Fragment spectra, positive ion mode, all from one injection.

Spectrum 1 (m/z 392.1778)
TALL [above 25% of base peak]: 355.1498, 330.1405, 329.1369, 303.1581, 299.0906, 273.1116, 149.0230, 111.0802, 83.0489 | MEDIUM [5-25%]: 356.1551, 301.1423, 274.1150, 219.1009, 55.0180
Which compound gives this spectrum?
By mass alone: 111.0802 C7H11O+, 83.0489 C5H7O+, 55.0180 C3H3O+. Elutes at 5.2 min.

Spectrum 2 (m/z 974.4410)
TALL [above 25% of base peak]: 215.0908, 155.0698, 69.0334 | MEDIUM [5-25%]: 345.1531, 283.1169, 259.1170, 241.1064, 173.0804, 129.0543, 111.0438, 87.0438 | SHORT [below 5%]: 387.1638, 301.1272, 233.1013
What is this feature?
By mass alone: 155.0698 C8H11O3+, 129.0543 C6H9O3+, 111.0438 C6H7O2+, 87.0438 C4H7O2+, 69.0334 C4H5O+. Elutes at 5.2 min.

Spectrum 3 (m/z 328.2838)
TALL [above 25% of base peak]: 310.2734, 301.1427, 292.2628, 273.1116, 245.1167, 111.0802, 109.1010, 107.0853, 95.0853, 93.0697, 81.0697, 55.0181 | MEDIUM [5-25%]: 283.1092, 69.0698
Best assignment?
Ion C19H38NO3+, likely [M+H]+ of C19H37NO3; structure open. Elutes at 5.2 min.
Peaks: 310.2734 C19H36NO2+ loss of H2O | 292.2628 C19H34NO+ loss of 2 H2O | 111.0802 C7H11O+ | 109.1010 C8H13+ | 107.0853 C8H11+ | 95.0853 C7H11+ | 93.0697 C7H9+ | 81.0697 C6H9+ | 69.0698 C5H9+ | 55.0181 C3H3O+

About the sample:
Sample origin: Alternaria
Acquired on: Q Exactive
Study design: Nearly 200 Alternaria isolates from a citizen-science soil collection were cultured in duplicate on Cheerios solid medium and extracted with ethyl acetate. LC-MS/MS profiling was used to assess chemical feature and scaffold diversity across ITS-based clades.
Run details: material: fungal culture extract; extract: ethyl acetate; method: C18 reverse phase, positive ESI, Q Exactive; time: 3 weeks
Study: Chemical and Genetic Fungal Diversity
Tags: LCMS, ALTERNARIA
